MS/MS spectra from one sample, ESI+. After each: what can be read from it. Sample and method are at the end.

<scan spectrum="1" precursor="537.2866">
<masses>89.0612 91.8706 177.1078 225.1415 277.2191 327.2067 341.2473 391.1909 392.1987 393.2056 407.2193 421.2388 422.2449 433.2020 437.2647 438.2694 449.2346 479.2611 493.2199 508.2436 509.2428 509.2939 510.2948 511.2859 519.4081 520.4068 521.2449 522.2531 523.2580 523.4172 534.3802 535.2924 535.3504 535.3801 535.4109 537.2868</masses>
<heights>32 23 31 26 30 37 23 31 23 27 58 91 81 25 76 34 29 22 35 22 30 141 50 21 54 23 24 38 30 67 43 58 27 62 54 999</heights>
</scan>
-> Tentative composition C33H37N4O3+. This scan alone may not settle the call. RT = 7.1 min

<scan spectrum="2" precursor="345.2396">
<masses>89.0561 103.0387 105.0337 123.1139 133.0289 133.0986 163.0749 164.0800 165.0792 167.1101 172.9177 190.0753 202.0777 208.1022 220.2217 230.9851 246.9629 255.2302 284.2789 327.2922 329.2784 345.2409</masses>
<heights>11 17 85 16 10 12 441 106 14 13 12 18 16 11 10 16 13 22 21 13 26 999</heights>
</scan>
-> Tentative composition C20H34NaO3+. This scan alone may not settle the call. RT = 7.1 min.
Peak assignments: 345.2409: C20H34NaO3+ precursor; 255.2302: C16H31O2+ loss of C4H3NaO; 163.0749: C10H11O2+; 105.0337: C7H5O+

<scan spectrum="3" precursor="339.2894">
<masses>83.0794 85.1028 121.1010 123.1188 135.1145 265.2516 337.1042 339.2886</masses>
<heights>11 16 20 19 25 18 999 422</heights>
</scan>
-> Tentative composition C21H39O3+. This scan alone may not settle the call. Some main peaks are unassigned, so the spectrum may be mixed. RT = 7.2 min

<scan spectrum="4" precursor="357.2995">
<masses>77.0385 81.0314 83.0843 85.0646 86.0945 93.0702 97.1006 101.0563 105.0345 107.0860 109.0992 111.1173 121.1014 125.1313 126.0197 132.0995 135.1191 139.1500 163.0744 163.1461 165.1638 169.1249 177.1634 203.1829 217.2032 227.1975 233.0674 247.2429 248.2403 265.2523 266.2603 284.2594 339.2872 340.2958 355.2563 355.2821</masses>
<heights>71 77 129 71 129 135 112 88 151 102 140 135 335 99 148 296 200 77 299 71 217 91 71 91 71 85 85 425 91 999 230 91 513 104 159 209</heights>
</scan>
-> Precursor loses H2O to 339.2872. Fragments with one fitting formula: 165.1638 C12H21+, 125.1313 C9H17+, 121.1014 C9H13+, 111.1173 C8H15+, 107.0860 C8H11+, 97.1006 C7H13+, 93.0702 C7H9+, 85.0646 C5H9O+, 77.0385 C6H5+. RT = 7.2 min

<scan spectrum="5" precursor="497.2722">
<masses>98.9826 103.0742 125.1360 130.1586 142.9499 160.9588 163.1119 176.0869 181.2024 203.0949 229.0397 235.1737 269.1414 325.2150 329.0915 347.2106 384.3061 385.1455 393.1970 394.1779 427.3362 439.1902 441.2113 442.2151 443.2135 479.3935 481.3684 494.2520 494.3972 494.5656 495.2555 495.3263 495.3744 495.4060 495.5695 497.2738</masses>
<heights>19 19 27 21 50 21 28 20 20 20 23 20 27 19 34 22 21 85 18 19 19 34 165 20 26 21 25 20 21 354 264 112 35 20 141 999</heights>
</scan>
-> Fragments with one fitting formula: 163.1119 C11H15O+, 130.1586 C8H20N+. RT = 7.2 min

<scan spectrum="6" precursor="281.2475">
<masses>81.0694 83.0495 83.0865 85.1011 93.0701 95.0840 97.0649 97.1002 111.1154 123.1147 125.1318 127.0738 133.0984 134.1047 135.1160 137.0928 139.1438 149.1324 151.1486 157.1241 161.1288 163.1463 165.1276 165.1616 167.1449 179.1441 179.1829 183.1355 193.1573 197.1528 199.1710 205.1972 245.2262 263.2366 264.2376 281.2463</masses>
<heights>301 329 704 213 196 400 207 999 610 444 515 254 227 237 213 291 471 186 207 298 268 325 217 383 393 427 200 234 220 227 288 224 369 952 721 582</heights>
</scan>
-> The ion is C18H33O2+. This scan alone may not settle the call. RT = 7.2 min

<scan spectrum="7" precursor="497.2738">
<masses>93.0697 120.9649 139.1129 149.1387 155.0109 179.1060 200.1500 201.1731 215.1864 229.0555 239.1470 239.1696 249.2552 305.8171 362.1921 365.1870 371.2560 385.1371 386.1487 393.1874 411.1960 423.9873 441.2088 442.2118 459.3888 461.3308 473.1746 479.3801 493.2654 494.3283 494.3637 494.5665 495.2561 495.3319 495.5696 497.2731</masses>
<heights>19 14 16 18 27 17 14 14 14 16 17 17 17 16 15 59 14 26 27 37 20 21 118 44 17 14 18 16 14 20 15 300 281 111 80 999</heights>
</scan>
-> Precursor loses C4H8 to 441.2088. Fragments with one fitting formula: 149.1387 C5H17N4O+, 93.0697 C7H9+. RT = 7.2 min

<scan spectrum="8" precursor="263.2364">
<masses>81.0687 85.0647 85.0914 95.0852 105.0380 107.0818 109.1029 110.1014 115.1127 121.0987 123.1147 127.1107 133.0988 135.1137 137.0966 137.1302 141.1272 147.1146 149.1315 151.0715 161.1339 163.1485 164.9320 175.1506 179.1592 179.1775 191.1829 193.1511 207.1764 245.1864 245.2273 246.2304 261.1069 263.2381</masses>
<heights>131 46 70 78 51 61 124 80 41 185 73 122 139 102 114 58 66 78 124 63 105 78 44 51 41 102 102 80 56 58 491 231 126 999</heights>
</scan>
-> Fragments with one fitting formula: 149.1315 C11H17+, 141.1272 C9H17O+, 95.0852 C7H11+, 85.0647 C5H9O+. RT = 7.2 min

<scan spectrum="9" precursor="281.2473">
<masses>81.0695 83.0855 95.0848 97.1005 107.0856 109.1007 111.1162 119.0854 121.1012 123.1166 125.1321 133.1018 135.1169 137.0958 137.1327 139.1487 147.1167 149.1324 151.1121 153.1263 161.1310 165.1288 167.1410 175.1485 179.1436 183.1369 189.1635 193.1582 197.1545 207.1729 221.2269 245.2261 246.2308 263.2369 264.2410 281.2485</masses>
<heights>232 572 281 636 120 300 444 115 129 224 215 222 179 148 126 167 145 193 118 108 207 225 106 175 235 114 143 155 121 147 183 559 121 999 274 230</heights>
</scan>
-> C18H33O2+; most likely C18H32O2 as [M+H]+. No structure assigned. Class: Fatty Acyls. RT = 7.2 min.
Peak assignments: 281.2485: C18H33O2+ precursor; 263.2369: C18H31O+ loss of H2O; 245.2261: C18H29+ loss of 2 H2O; 207.1729: C14H23O+ loss of C4H10O; 193.1582: C13H21O+ loss of C5H12O; 183.1369: C11H19O2+ loss of C7H14; 153.1263: C10H17O+; 151.1121: C10H15O+; 149.1324: C11H17+; 147.1167: C11H15+; 137.1327: C10H17+; 137.0958: C9H13O+; 135.1169: C10H15+; 125.1321: C9H17+; 123.1166: C9H15+; 121.1012: C9H13+; 119.0854: C9H11+; 111.1162: C8H15+; 109.1007: C8H13+; 107.0856: C8H11+; 97.1005: C7H13+; 95.0848: C7H11+; 83.0855: C6H11+; 81.0695: C6H9+

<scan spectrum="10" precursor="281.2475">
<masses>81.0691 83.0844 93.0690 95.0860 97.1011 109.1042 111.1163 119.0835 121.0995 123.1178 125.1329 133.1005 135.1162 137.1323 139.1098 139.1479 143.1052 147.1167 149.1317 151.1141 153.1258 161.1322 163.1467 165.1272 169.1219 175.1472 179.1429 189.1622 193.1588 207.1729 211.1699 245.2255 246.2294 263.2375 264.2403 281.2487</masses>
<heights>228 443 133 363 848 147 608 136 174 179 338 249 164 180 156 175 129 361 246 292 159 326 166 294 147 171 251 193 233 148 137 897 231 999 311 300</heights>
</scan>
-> C18H33O2+; most likely C18H32O2 as [M+H]+. No structure assigned. Class: Fatty Acyls. RT = 7.2 min.
Peak assignments: 281.2487: C18H33O2+ precursor; 245.2255: C18H29+ loss of 2 H2O; 207.1729: C14H23O+ loss of C4H10O; 193.1588: C13H21O+ loss of C5H12O; 179.1429: C12H19O+; 169.1219: C10H17O2+; 165.1272: C11H17O+; 163.1467: C12H19+; 149.1317: C11H17+; 147.1167: C11H15+; 139.1479: C10H19+; 137.1323: C10H17+; 135.1162: C10H15+; 133.1005: C10H13+; 125.1329: C9H17+; 111.1163: C8H15+; 97.1011: C7H13+; 95.0860: C7H11+; 93.0690: C7H9+; 83.0844: C6H11+; 81.0691: C6H9+

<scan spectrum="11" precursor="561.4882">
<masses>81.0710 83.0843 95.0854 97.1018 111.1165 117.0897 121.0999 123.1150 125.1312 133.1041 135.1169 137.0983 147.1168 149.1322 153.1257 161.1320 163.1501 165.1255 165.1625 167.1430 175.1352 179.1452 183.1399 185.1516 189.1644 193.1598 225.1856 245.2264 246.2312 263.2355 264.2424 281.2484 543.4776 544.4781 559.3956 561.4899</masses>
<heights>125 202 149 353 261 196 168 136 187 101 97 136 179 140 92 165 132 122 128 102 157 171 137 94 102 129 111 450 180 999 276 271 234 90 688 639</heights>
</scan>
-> Precursor loses H2O to 543.4776. Fragments with one fitting formula: 167.1430 C11H19O+, 165.1625 C12H21+, 161.1320 C12H17+, 149.1322 C11H17+, 147.1168 C11H15+, 135.1169 C10H15+, 111.1165 C8H15+, 95.0854 C7H11+. RT = 7.3 min

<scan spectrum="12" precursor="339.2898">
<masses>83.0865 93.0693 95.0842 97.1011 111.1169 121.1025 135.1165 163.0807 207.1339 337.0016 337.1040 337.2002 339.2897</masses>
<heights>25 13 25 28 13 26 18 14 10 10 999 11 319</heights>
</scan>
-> Tentative composition C21H39O3+. This scan alone may not settle the call. Some main peaks are unassigned, so the spectrum may be mixed. RT = 7.3 min

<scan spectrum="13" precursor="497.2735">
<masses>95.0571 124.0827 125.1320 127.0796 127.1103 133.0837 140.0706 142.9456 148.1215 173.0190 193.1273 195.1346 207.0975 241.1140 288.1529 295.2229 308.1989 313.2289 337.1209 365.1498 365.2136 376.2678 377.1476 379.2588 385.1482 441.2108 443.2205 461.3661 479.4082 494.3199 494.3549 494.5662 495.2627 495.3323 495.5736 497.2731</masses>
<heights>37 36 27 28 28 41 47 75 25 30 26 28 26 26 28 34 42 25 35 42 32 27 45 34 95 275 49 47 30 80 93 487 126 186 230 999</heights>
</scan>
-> Precursor loses C4H8 to 441.2108. Fragments with one fitting formula: 140.0706 C7H10NO2+, 125.1320 C9H17+. RT = 7.3 min

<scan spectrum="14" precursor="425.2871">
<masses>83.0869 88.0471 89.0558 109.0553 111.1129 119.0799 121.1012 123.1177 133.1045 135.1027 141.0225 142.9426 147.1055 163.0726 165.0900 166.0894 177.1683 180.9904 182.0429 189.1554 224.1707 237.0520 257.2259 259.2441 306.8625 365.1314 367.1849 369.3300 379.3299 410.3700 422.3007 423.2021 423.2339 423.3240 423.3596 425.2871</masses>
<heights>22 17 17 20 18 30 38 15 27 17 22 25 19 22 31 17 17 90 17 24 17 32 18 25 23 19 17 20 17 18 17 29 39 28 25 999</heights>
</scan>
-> Tentative composition C22H42NaO6+. This scan alone may not settle the call. RT = 7.3 min

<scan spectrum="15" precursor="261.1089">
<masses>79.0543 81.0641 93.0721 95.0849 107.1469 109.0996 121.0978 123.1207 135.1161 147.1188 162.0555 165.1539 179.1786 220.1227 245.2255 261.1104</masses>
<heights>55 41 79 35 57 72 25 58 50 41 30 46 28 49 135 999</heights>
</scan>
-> Tentative composition C13H18NaO4+. May be an in-source fragment. RT = 7.3 min

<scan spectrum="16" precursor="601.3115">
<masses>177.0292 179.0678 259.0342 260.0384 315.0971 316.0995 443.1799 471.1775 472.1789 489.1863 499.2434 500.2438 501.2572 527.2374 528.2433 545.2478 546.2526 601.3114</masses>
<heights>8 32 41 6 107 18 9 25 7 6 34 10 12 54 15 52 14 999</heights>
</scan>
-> C28H51NaO10P+; most likely C28H51O10P as [M+Na]+. No structure assigned. RT = 7.3 min.
Peak assignments: 601.3114: C28H51NaO10P+ precursor; 545.2478: C24H43NaO10P+ loss of C4H8; 527.2374: C24H41NaO9P+ loss of C4H10O; 489.1863: C20H35NaO10P+; 443.1799: C19H33NaO8P+; 259.0342: C8H13NaO6P+; 179.0678: C8H12NaO3+

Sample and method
Organism: Homo sapiens
Mass spectrometer: maXis
Material: feces
Title: Danone fermentation study
Tags: fecal, fermentation, fermented foods
